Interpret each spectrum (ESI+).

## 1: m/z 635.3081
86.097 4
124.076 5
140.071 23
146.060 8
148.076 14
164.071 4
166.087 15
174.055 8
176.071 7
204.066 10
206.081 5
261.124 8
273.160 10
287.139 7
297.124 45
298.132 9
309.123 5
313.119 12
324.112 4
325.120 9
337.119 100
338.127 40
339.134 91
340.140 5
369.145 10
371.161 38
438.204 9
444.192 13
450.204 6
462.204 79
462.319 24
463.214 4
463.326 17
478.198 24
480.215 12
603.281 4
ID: C34H43N4O8+; most likely C34H42N4O8 as [M+H]+. No structure assigned. Retention 11.9 min.
Annotated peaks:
- 86.097 C5H12N+
- 124.076 C7H10NO+
- 140.071 C7H10NO2+
- 146.060 C9H8NO+
- 148.076 C9H10NO+
- 164.071 C9H10NO2+
- 166.087 C9H12NO2+
- 174.055 C10H8NO2+
- 176.071 C10H10NO2+
- 204.066 C11H10NO3+
- 206.081 C11H12NO3+
- 261.124 C14H17N2O3+
- 273.160 C16H21N2O2+
- 287.139 C16H19N2O3+
- 297.124 C17H17N2O3+
- 298.132 C14H20NO6+
- 309.123 C18H17N2O3+
- 313.119 C17H17N2O4+
- 325.120 C18H17N2O4+
- 337.119 C19H17N2O4+
- 338.127 C16H20NO7+
- 339.134 C19H19N2O4+
- 369.145 C20H21N2O5+
- 371.161 C20H23N2O5+
- 438.204 C24H28N3O5+ (C10H15NO3 lost)
- 444.192 C26H26N3O4+ (C8H17NO4 lost)
- 450.204 C25H28N3O5+ (C9H15NO3 lost)
- 462.204 C26H28N3O5+ (C8H15NO3 lost)
- 478.198 C26H28N3O6+ (C8H15NO2 lost)
- 480.215 C26H30N3O6+ (C8H13NO2 lost)
- 603.281 C33H39N4O7+ (CH4O lost)
Candidates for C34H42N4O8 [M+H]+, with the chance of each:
- CCC1=C(C)C(Cc2[nH]c(C3c4[nH]c(CC5NC(=O)C(C)=C5CCO)c(C)c4C(=O)C3C(=O)OC)c(CCC(=O)O)c2C)NC1=O (in silico) 0.12
- other 0.88

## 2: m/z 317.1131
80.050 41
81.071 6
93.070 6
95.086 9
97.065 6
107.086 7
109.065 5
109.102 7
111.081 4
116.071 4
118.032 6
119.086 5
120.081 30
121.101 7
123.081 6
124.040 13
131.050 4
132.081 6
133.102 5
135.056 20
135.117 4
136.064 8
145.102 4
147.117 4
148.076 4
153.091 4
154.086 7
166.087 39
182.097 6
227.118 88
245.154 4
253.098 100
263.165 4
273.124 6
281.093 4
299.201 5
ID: C16H17N2O5+; most likely C16H16N2O5 as [M+H]+. No structure assigned. Retention 12.0 min.
Annotated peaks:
- 80.050 C5H6N+
- 81.071 C6H9+
- 93.070 C7H9+
- 95.086 C7H11+
- 97.065 C6H9O+
- 107.086 C8H11+
- 109.065 C7H9O+
- 109.102 C8H13+
- 111.081 C7H11O+
- 119.086 C9H11+ (C7H6N2O5 lost)
- 120.081 C8H10N+ (C8H7NO5 lost)
- 121.101 C9H13+ (C7H4N2O5 lost)
- 123.081 C8H11O+ (C8H6N2O4 lost)
- 124.040 C6H6NO2+ (C10H11NO3 lost)
- 131.050 C9H7O+ (C7H10N2O4 lost)
- 132.081 C9H10N+ (C7H7NO5 lost)
- 133.102 C10H13+ (C6H4N2O5 lost)
- 135.056 C7H7N2O+ (C9H10O4 lost)
- 145.102 C11H13+ (C5H4N2O5 lost)
- 153.091 C9H13O2+ (C7H4N2O3 lost)
- 154.086 C8H12NO2+ (C8H5NO3 lost)
- 166.087 C9H12NO2+ (C7H5NO3 lost)
- 182.097 C13H12N+ (C3H5NO5 lost)
- 227.118 C14H15N2O+ (C2H2O4 lost)
- 253.098 C15H13N2O2+ (CH2O2 + H2O lost)
- 273.124 C15H17N2O3+ (CO2 lost)
- 281.093 C16H13N2O3+ (2 H2O lost)
Candidates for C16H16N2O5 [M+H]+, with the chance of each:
- O=C(Cn1cccc1C(=O)O)NC(Cc1ccccc1)C(=O)O (in silico) 0.11
- other 0.89

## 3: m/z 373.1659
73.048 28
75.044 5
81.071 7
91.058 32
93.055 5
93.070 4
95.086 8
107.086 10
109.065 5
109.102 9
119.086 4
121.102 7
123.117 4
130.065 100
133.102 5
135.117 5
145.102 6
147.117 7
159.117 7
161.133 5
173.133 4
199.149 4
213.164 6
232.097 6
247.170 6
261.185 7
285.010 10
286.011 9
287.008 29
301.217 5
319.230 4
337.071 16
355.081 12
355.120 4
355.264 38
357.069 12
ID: Fragments with one fitting formula: 159.117 C12H15+, 147.117 C11H15+, 145.102 C11H13+, 135.117 C10H15+, 133.102 C10H13+, 130.065 C9H8N+, 121.102 C9H13+, 109.102 C8H13+, 107.086 C8H11+, 95.086 C7H11+, 93.055 C3H9O3+, 81.071 C6H9+. Commonly read as 130.065 (indole methylene), though other structures fit. Retention 12.0 min.

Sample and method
Organism: Mus musculus
MS platform: Q-Exactive
Study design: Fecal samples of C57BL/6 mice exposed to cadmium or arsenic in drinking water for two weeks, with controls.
Medium: drinking water
Material: feces
Method: nanoLC Q-Exactive positive DDA
Strain: C57BL/6
Time: 2 weeks exposure
Dataset: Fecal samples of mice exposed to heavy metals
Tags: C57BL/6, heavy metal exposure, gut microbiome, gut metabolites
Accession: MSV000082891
